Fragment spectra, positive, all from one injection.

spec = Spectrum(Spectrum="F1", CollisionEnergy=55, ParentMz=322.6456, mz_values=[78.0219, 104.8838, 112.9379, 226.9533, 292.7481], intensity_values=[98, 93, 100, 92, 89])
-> Reads as inorganic or metal-containing ion. Estimated probability 0.65. RT = 25.9 min

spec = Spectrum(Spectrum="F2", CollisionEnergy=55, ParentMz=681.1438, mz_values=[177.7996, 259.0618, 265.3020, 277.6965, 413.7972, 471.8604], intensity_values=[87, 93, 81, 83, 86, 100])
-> Reads as inorganic or metal-containing ion. Estimated probability 0.65. RT = 22.9 min

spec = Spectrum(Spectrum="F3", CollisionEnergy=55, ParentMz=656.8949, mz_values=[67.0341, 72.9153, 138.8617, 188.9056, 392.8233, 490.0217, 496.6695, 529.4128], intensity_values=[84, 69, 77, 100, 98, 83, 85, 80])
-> Reads as inorganic or metal-containing ion. Estimated probability 0.65. RT = 23.6 min

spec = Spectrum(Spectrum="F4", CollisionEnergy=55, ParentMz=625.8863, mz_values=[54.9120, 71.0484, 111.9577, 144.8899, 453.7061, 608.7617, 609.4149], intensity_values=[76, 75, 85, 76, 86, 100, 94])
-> Reads as inorganic or metal-containing ion. Estimated probability 0.65. RT = 26.9 min

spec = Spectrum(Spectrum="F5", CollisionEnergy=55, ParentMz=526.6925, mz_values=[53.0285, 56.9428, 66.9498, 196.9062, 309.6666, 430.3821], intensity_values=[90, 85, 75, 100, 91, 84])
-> Reads as inorganic or metal-containing ion. Estimated probability 0.65. RT = 27.0 min

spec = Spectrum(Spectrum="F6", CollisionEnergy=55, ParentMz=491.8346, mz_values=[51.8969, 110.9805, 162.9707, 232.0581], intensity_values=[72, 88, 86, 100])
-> Reads as inorganic or metal-containing ion. Estimated probability 0.65. RT = 26.2 min

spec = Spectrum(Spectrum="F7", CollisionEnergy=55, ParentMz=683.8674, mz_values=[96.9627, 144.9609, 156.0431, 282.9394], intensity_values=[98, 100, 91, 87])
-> Reads as inorganic or metal-containing ion. Estimated probability 0.65. RT = 21.2 min

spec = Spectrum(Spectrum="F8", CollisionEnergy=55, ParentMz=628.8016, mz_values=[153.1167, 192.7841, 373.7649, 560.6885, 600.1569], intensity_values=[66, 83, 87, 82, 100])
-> Reads as inorganic or metal-containing ion. Estimated probability 0.65. RT = 27.0 min

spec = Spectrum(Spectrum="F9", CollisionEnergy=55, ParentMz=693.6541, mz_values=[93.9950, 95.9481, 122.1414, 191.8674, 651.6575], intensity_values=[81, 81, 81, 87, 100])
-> Reads as inorganic or metal-containing ion. Estimated probability 0.65. RT = 25.1 min

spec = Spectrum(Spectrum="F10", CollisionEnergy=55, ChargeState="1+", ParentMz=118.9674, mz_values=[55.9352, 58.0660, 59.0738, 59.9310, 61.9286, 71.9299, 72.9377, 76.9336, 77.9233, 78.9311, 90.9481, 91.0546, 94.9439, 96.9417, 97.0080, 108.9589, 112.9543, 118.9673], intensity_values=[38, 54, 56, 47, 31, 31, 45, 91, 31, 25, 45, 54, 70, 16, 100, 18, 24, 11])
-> Reads as inorganic or metal-containing ion. Estimated probability 0.65. The spectrum may be mixed. RT = 21.4 min

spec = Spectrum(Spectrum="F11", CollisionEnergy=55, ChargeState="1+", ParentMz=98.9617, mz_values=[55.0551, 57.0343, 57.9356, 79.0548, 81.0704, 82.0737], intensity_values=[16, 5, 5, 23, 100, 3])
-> No confident match or formula. The spectrum may be mixed. RT = 21.5 min

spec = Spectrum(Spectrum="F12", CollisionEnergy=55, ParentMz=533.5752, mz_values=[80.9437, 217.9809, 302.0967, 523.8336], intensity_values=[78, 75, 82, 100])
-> Reads as inorganic or metal-containing ion. Estimated probability 0.65. RT = 26.1 min

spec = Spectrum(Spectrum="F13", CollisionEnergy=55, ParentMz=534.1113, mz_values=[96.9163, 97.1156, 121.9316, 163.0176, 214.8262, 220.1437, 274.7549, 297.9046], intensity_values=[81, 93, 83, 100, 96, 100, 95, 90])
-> Reads as inorganic or metal-containing ion. Estimated probability 0.65. RT = 27.8 min

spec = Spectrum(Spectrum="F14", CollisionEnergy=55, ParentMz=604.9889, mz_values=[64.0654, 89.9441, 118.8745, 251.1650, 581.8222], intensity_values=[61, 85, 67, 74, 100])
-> Reads as inorganic or metal-containing ion. Estimated probability 0.65. RT = 23.0 min

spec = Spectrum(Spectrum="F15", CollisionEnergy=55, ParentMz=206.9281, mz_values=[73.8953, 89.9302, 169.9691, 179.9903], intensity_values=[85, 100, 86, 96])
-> Reads as inorganic or metal-containing ion. Estimated probability 0.65. RT = 23.3 min

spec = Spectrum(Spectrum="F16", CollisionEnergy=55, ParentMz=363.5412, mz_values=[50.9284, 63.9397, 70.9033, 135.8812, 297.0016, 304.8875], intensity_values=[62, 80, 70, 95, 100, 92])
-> Reads as inorganic or metal-containing ion. Estimated probability 0.65. RT = 27.4 min

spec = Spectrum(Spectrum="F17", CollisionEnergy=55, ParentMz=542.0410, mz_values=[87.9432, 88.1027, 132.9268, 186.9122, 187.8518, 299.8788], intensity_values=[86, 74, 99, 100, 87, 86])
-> Reads as inorganic or metal-containing ion. Estimated probability 0.65. RT = 26.2 min

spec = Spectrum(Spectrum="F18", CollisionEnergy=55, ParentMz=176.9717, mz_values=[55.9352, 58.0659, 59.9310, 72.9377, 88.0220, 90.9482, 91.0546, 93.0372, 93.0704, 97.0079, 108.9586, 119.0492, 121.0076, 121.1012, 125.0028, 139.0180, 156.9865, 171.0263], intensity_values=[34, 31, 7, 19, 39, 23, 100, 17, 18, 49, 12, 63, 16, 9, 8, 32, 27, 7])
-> Unassigned. RT = 21.7 min

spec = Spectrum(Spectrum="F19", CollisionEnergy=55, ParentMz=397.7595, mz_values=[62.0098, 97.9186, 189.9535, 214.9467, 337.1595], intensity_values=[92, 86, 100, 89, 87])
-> Reads as inorganic or metal-containing ion. Estimated probability 0.65. RT = 23.2 min

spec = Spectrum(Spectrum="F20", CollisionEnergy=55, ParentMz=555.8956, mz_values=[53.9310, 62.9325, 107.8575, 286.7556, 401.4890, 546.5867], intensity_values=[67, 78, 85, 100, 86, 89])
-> Reads as inorganic or metal-containing ion. Estimated probability 0.65. RT = 22.5 min

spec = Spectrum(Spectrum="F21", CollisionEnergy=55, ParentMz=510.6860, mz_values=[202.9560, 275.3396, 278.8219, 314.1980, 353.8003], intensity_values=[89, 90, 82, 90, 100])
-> Reads as inorganic or metal-containing ion. Estimated probability 0.65. RT = 25.6 min

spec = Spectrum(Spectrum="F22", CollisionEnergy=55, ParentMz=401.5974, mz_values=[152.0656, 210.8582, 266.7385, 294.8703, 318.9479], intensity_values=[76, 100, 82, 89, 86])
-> Reads as inorganic or metal-containing ion. Estimated probability 0.65. RT = 25.8 min

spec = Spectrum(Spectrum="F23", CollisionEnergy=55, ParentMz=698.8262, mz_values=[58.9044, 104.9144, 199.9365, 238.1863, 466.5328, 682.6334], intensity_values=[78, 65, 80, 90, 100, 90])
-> Reads as inorganic or metal-containing ion. Estimated probability 0.65. RT = 26.5 min

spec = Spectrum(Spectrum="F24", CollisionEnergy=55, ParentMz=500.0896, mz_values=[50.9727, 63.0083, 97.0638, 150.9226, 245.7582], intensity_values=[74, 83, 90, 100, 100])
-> Reads as inorganic or metal-containing ion. Estimated probability 0.65. RT = 22.8 min

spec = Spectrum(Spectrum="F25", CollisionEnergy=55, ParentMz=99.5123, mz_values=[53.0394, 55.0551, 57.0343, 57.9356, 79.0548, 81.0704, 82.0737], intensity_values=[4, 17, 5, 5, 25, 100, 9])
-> Not annotated. The spectrum may be mixed. RT = 21.5 min

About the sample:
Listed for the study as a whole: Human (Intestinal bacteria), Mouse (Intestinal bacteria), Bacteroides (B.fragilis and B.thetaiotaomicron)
Acquired on: Thermo Q-Exactive HF
Study design: Stable isotope-resolved metabolomics of polyamine biosynthesis by gut microbes. Fecal microbes from healthy humans and mice, and single Bacteroides strains, were incubated anaerobically with 13C-labelled inulin. Human and mouse microbiomes are compared.
This injection: material: microbial cells; method: Fmoc-derivatization-LC-HRMS; treatment: 13C-labelled inulin tracer; time: 24 h; sample source: Human feces
Data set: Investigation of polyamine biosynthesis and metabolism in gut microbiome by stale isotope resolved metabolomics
